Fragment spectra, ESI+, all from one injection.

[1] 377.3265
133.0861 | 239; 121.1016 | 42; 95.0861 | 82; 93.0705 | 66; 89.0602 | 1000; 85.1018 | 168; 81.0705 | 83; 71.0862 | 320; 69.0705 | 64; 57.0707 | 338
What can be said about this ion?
Small ions: 133.0861 C6H13O3+, 95.0861 C7H11+, 93.0705 C7H9+, 89.0602 C4H9O2+, 85.1018 C6H13+, 81.0705 C6H9+, 71.0862 C5H11+, 69.0705 C5H9+. Commonly read as 133.0861 (polyethylene glycol unit), 89.0602 (polyethylene glycol unit), though other structures fit. Elutes at 7.0 min.

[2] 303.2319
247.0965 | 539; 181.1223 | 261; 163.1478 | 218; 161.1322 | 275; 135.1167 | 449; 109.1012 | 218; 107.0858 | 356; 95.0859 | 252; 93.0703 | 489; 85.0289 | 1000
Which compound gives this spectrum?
Small ions: 163.1478 C12H19+, 161.1322 C12H17+, 135.1167 C10H15+, 109.1012 C8H13+, 107.0858 C8H11+, 95.0859 C7H11+, 93.0703 C7H9+, 85.0289 C4H5O2+. Elutes at 6.3 min.

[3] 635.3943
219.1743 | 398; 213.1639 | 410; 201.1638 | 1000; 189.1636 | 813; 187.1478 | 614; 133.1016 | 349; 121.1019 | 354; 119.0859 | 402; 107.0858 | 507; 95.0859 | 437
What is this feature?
Small ions: 133.1016 C10H13+, 121.1019 C9H13+, 119.0859 C9H11+, 107.0858 C8H11+, 95.0859 C7H11+. Elutes at 7.2 min.

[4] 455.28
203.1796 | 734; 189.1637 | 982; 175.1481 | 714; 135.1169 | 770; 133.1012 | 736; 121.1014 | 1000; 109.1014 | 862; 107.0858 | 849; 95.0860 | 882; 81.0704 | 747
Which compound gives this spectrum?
Small ions: 135.1169 C10H15+, 133.1012 C10H13+, 121.1014 C9H13+, 109.1014 C8H13+, 107.0858 C8H11+, 95.0860 C7H11+, 81.0704 C6H9+. Elutes at 6.3 min.

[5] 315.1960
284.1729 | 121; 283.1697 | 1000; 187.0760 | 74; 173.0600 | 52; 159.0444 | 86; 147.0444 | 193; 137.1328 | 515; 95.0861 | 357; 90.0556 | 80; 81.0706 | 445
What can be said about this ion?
Small ions: 137.1328 C10H17+, 95.0861 C7H11+, 90.0556 C3H8NO2+, 81.0706 C6H9+. Elutes at 7.0 min.

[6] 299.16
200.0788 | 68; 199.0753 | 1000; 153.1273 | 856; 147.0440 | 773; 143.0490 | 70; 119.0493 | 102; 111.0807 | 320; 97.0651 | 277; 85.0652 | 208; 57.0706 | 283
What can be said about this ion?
Small ions: 153.1273 C10H17O+, 111.0807 C7H11O+, 97.0651 C6H9O+, 85.0652 C5H9O+, 57.0706 C4H9+. Elutes at 6.2 min.

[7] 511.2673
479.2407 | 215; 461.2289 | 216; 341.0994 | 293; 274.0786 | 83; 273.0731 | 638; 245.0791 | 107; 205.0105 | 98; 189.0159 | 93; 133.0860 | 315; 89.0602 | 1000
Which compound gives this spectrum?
Small ions: 133.0860 C6H13O3+, 89.0602 C4H9O2+. Commonly read as 133.0860 (polyethylene glycol unit), 89.0602 (polyethylene glycol unit), though other structures fit. Elutes at 6.6 min.

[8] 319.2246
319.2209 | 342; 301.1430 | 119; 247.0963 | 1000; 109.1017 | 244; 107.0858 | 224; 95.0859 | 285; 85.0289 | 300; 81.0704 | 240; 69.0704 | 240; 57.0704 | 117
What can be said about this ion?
Small ions: 109.1017 C8H13+, 107.0858 C8H11+, 95.0859 C7H11+, 85.0289 C4H5O2+, 81.0704 C6H9+, 69.0704 C5H9+, 57.0704 C4H9+. Elutes at 6.3 min.

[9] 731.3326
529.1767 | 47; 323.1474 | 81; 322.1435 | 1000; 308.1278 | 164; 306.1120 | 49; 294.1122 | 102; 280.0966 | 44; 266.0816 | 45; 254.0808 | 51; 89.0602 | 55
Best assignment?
Small ions: 89.0602 C4H9O2+. Elutes at 6.6 min.

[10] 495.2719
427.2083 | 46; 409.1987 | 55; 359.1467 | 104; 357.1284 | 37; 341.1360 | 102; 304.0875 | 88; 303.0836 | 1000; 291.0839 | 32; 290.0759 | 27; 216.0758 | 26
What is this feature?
Unknown. Elutes at 6.2 min.

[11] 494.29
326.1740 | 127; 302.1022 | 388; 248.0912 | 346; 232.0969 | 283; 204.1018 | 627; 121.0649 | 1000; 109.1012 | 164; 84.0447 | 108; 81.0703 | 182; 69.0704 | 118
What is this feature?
Small ions: 121.0649 C8H9O+, 109.1012 C8H13+, 84.0447 C4H6NO+, 81.0703 C6H9+, 69.0704 C5H9+. Elutes at 6.5 min.

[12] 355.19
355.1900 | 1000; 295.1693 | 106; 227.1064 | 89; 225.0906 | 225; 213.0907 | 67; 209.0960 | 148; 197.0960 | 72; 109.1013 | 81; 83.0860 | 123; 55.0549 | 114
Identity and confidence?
Small ions: 109.1013 C8H13+, 83.0860 C6H11+, 55.0549 C4H7+. Elutes at 6.5 min.

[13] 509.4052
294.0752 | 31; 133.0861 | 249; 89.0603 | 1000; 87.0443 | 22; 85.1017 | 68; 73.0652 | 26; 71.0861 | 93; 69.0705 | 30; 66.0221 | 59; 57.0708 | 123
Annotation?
Small ions: 133.0861 C6H13O3+, 89.0603 C4H9O2+, 85.1017 C6H13+, 71.0861 C5H11+. Commonly read as 133.0861 (polyethylene glycol unit), 89.0603 (polyethylene glycol unit), though other structures fit. Elutes at 7.1 min.

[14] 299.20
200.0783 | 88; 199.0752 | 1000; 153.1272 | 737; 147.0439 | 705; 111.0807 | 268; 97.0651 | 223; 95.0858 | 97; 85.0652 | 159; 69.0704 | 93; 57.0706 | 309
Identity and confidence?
Small ions: 111.0807 C7H11O+, 97.0651 C6H9O+, 95.0858 C7H11+, 85.0652 C5H9O+, 69.0704 C5H9+, 57.0706 C4H9+. Elutes at 6.2 min.

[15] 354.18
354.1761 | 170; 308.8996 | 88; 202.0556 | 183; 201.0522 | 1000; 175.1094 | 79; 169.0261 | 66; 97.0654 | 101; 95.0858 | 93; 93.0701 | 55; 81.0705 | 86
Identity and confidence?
Small ions: 97.0654 C6H9O+, 95.0858 C7H11+, 93.0701 C7H9+, 81.0705 C6H9+. Elutes at 6.2 min.

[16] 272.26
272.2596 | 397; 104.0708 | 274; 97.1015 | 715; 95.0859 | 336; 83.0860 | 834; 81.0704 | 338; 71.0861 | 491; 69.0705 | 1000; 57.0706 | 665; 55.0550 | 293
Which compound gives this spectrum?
Small ions: 104.0708 C4H10NO2+, 97.1015 C7H13+, 83.0860 C6H11+, 71.0861 C5H11+, 69.0705 C5H9+, 57.0706 C4H9+. Elutes at 6.6 min.

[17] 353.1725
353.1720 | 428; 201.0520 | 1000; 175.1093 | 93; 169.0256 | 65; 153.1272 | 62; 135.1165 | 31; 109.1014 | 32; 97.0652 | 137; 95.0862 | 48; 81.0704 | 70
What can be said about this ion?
Small ions: 97.0652 C6H9O+, 81.0704 C6H9+. Elutes at 6.2 min.

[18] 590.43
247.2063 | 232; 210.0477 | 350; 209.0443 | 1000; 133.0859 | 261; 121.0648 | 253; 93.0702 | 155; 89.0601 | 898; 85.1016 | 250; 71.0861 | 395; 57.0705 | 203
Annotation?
Small ions: 133.0859 C6H13O3+, 121.0648 C8H9O+, 93.0702 C7H9+, 89.0601 C4H9O2+, 85.1016 C6H13+, 71.0861 C5H11+, 57.0705 C4H9+. Commonly read as 133.0859 (polyethylene glycol unit), 89.0601 (polyethylene glycol unit), though other structures fit. Elutes at 6.5 min.

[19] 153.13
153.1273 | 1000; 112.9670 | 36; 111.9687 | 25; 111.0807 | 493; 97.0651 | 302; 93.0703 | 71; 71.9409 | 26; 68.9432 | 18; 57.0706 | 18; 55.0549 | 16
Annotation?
Not annotated. Elutes at 6.2 min.

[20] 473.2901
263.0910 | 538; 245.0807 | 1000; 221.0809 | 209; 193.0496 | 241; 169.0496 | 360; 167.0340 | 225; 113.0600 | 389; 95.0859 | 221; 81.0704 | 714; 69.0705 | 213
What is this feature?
Small ions: 113.0600 C6H9O2+, 95.0859 C7H11+, 81.0704 C6H9+, 69.0705 C5H9+. Elutes at 6.2 min.

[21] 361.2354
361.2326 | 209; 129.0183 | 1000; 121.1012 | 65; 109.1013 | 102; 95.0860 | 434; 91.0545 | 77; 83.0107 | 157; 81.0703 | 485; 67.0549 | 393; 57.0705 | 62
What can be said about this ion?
Small ions: 121.1012 C9H13+, 109.1013 C8H13+, 95.0860 C7H11+, 91.0545 C7H7+, 81.0703 C6H9+, 67.0549 C5H7+, 57.0705 C4H9+. Elutes at 6.6 min.

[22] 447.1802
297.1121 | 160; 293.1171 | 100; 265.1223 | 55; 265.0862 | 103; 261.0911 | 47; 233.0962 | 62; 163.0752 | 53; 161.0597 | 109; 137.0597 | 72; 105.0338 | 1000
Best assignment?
No annotation. Elutes at 6.2 min.

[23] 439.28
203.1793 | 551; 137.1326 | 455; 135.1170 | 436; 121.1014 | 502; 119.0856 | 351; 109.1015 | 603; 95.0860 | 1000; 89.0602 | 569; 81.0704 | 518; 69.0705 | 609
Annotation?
Small ions: 137.1326 C10H17+, 135.1170 C10H15+, 121.1014 C9H13+, 119.0856 C9H11+, 109.1015 C8H13+, 95.0860 C7H11+, 89.0602 C4H9O2+, 81.0704 C6H9+, 69.0705 C5H9+. Commonly read as 89.0602 (polyethylene glycol unit), though other structures fit. Elutes at 7.1 min.

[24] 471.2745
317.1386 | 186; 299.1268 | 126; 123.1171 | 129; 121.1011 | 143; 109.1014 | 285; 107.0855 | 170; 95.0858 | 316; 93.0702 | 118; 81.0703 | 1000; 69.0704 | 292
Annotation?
Small ions: 123.1171 C9H15+, 121.1011 C9H13+, 109.1014 C8H13+, 107.0855 C8H11+, 95.0858 C7H11+, 93.0702 C7H9+, 81.0703 C6H9+, 69.0704 C5H9+. Elutes at 6.4 min.

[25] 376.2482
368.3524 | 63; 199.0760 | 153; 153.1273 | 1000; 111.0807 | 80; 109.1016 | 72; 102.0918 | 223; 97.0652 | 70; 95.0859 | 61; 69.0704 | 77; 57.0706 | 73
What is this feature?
Small ions: 153.1273 C10H17O+, 111.0807 C7H11O+, 109.1016 C8H13+, 102.0918 C5H12NO+, 97.0652 C6H9O+, 95.0859 C7H11+, 69.0704 C5H9+, 57.0706 C4H9+. Elutes at 6.2 min.

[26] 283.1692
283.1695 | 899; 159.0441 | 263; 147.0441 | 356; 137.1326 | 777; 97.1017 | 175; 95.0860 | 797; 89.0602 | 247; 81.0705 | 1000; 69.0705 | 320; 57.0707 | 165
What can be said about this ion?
Small ions: 137.1326 C10H17+, 97.1017 C7H13+, 95.0860 C7H11+, 89.0602 C4H9O2+, 81.0705 C6H9+, 69.0705 C5H9+. Commonly read as 89.0602 (polyethylene glycol unit), though other structures fit. Elutes at 7.0 min.

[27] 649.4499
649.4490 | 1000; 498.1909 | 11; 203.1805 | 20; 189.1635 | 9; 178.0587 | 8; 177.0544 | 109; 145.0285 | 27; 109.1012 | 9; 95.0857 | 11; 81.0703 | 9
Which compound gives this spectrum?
Small ions: 109.1012 C8H13+, 95.0857 C7H11+, 81.0703 C6H9+. Elutes at 6.7 min.

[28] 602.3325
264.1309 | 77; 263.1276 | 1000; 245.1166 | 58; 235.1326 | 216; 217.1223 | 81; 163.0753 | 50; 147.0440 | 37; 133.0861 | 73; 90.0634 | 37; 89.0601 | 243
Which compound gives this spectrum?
Small ions: 133.0861 C6H13O3+, 89.0601 C4H9O2+. Commonly read as 89.0601 (polyethylene glycol unit), though other structures fit. Elutes at 6.6 min.

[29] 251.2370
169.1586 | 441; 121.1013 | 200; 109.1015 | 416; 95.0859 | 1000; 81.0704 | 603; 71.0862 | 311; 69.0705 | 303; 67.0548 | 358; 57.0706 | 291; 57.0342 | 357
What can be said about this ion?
Small ions: 121.1013 C9H13+, 109.1015 C8H13+, 95.0859 C7H11+, 81.0704 C6H9+, 71.0862 C5H11+, 69.0705 C5H9+, 67.0548 C5H7+, 57.0342 C3H5O+. Elutes at 6.3 min.

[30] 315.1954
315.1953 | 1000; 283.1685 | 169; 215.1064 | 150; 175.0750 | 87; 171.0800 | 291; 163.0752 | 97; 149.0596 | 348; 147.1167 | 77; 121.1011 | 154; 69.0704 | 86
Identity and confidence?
Small ions: 147.1167 C11H15+, 121.1011 C9H13+, 69.0704 C5H9+. Elutes at 6.4 min.

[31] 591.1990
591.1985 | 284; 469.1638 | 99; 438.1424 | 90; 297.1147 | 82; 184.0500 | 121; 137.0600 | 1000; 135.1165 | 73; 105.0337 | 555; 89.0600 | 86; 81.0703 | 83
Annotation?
Small ions: 135.1165 C10H15+, 89.0600 C4H9O2+, 81.0703 C6H9+. Elutes at 6.2 min.

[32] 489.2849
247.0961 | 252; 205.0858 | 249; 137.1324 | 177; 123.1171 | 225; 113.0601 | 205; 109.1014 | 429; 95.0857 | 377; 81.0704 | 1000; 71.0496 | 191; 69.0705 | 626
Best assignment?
Small ions: 137.1324 C10H17+, 123.1171 C9H15+, 113.0601 C6H9O2+, 109.1014 C8H13+, 95.0857 C7H11+, 81.0704 C6H9+, 71.0496 C4H7O+, 69.0705 C5H9+. Elutes at 6.2 min.

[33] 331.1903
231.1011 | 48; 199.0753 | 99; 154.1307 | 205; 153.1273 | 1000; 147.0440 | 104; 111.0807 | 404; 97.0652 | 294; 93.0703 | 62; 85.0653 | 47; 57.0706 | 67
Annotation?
Small ions: 153.1273 C10H17O+, 111.0807 C7H11O+, 97.0652 C6H9O+, 93.0703 C7H9+, 57.0706 C4H9+. Elutes at 6.2 min.

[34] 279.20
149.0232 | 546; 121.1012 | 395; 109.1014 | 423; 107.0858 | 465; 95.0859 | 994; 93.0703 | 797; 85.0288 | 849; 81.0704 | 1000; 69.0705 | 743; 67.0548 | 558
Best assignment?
Small ions: 69.0705 C5H9+, 67.0548 C5H7+. Elutes at 6.3 min.

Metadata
Source: Euphorbiaceae
Instrument: Q-Exactive Plus
Preparation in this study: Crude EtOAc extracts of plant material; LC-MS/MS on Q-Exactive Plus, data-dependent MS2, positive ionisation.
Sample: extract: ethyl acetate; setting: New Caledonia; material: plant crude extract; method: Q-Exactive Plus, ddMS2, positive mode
Title: New Caledonian Euphorbiaceae part2
MassIVE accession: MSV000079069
